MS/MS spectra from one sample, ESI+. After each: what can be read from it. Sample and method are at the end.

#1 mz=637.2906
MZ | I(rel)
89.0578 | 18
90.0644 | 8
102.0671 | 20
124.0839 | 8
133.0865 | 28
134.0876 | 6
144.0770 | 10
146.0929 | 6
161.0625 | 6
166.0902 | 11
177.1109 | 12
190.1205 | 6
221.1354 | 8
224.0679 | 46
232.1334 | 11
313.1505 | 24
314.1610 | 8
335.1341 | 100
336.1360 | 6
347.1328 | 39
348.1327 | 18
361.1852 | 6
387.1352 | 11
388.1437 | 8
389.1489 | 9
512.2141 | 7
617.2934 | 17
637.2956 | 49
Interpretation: Tentative composition C32H45O13+. This spectrum alone may not be enough to confirm it. It comes off at 5.7 min.

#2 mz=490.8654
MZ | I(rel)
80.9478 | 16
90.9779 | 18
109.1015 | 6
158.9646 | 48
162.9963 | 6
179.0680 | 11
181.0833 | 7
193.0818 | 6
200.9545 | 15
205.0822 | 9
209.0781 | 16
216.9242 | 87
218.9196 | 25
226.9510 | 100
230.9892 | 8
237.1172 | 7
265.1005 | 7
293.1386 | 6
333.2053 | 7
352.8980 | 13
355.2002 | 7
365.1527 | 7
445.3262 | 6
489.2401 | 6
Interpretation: Reads as inorganic or metal-containing ion. It comes off at 12.3 min.

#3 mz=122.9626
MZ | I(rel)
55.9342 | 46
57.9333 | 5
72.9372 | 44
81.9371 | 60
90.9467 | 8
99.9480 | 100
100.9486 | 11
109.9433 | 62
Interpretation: Reads as inorganic or metal-containing ion. It comes off at 13.4 min.

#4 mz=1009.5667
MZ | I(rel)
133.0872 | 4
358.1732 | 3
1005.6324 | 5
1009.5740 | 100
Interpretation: Tentative composition C42H89O26+. Another ion of the same compound would help confirm this. It comes off at 4.0 min.

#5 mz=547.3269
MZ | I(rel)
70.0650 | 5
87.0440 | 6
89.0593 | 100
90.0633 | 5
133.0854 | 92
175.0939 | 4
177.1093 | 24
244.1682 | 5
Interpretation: Likely dodecaethylene glycol, OCCOCCOCCOCCOCCOCCOCCOCCOCCOCCOCCOCCO (C24H50O13, [M+H]+). Class: Organooxygen compounds. It comes off at 3.5 min.
Possible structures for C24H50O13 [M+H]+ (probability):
0.83 dodecaethylene glycol, OCCOCCOCCOCCOCCOCCOCCOCCOCCOCCOCCOCCO
0.17 other

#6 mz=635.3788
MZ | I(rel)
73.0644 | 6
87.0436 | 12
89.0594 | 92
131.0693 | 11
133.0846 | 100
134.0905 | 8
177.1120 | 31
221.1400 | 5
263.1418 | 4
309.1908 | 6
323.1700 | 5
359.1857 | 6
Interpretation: Likely HO-PEG14-OH, OCCOCCOCCOCCOCCOCCOCCOCCOCCOCCOCCOCCOCCOCCO (C28H58O15, [M+H]+). Class: Organooxygen compounds. It comes off at 3.7 min.
Possible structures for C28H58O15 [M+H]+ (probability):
0.82 HO-PEG14-OH, OCCOCCOCCOCCOCCOCCOCCOCCOCCOCCOCCOCCOCCOCCO
0.18 other

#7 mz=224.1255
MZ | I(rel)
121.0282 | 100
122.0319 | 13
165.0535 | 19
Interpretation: Ion C12H18NO3+, likely [M]+ of C12H18NO3; structure open. Class: Benzene and substituted derivatives. It comes off at 1.9 min.
Possible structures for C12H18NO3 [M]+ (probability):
0.26 4-Hydroxybenzoylcholine, C[N+](C)(C)CCOC(=O)c1ccc(O)cc1
0.74 other

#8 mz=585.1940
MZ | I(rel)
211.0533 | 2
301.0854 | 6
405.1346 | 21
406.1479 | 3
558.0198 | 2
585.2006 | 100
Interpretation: Tentative composition C28H34NaO12+. It comes off at 0.4 min.

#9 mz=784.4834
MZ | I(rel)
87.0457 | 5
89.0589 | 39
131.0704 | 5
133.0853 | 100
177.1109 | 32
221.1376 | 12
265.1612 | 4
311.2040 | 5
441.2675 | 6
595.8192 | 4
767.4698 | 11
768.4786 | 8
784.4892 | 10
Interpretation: Peaks explained: 767.4698 C34H71O18+, 89.0589 C4H9O2+, 87.0457 C4H7O2+. Likely HO-PEG17-OH, OCCOCCOCCOCCOCCOCCOCCOCCOCCOCCOCCOCCOCCOCCOCCOCCOCCO (C34H70O18, [M+NH4]+). Class: Organooxygen compounds. It comes off at 3.8 min.
Possible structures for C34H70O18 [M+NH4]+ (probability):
0.84 HO-PEG17-OH, OCCOCCOCCOCCOCCOCCOCCOCCOCCOCCOCCOCCOCCOCCOCCOCCOCCO
0.16 other

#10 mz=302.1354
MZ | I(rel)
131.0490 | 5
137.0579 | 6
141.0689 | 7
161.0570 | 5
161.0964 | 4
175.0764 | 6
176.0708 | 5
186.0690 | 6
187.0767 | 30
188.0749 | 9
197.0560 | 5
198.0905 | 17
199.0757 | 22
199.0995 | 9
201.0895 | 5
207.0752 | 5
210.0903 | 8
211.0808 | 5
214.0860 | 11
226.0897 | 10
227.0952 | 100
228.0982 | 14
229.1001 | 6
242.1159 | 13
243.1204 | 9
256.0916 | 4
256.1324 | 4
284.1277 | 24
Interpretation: Losses from the precursor: C2H4O2 to 242.1159. [M+H]+ of C17H19NO4; a weak lead is Oxymorphone, CN1CCC23c4c5ccc(O)c4OC2C(=O)CCC3(O)C1C5 or something close to it. It comes off at 2.9 min.
Possible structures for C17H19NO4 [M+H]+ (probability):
0.27 Noroxycodone, COc1ccc2c3c1OC1C(=O)CCC4(O)C(C2)NCCC314
0.18 Oxymorphone, CN1CCC23c4c5ccc(O)c4OC2C(=O)CCC3(O)C1C5
0.13 COc1ccc2c3c1OC1C(=O)CCC4(O)C(C2)N(C)CC314
0.04 COc1ccc2c3c1OC1CCC(=O)C4(O)C(C2)NCCC314
0.38 other

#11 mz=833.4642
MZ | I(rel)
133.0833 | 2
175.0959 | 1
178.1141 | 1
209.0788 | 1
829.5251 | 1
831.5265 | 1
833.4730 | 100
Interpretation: Tentative composition C36H74NaO19+. Another ion of the same compound would help confirm this. It comes off at 3.9 min.

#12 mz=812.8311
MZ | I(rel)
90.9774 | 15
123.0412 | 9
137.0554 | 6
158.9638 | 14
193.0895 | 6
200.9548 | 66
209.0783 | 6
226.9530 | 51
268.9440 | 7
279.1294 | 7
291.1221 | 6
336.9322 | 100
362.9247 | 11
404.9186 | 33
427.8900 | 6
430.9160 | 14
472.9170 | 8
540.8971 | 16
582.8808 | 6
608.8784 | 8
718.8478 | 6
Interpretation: Probably not a sample metabolite as such: salt cluster ion, C9H14O24PNa12+. It comes off at 13.2 min.

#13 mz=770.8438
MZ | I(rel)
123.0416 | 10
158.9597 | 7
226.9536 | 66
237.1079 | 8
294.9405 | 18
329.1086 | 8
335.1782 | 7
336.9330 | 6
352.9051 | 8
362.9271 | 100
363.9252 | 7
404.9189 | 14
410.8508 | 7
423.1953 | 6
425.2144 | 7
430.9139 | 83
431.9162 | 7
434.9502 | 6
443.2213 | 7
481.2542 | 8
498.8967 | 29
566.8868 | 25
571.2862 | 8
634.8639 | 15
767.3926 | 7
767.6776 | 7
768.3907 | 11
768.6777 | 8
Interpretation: Probably not a sample metabolite as such: salt cluster ion, C11H7O18F6Na10+. It comes off at 12.5 min.

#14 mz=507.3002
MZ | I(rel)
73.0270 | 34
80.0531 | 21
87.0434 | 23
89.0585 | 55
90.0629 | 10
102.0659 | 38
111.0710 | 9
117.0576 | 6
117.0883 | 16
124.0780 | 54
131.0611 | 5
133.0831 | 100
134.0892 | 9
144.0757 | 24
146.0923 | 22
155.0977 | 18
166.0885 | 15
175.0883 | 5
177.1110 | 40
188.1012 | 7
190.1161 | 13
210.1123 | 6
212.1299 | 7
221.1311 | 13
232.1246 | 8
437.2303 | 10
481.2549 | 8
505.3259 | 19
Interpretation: Tentative composition C29H44KN2O3+. Another ion of the same compound would help confirm this. Much of the strong signal is not assigned to this ion. It comes off at 5.0 min.

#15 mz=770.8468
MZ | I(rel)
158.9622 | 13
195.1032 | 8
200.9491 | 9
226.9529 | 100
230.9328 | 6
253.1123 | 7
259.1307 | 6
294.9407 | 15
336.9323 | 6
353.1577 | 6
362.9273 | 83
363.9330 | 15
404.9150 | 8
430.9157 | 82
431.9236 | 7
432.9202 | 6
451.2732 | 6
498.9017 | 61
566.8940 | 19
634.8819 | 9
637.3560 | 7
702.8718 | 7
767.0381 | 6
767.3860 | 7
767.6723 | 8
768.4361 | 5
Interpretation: Probably not a sample metabolite as such: salt cluster ion, C11H7O18F6Na10+. It comes off at 13.1 min.

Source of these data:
Species: Homo sapiens
Mass spectrometer: maXis
Sample: material: feces; clinical group: Crohn's disease
Data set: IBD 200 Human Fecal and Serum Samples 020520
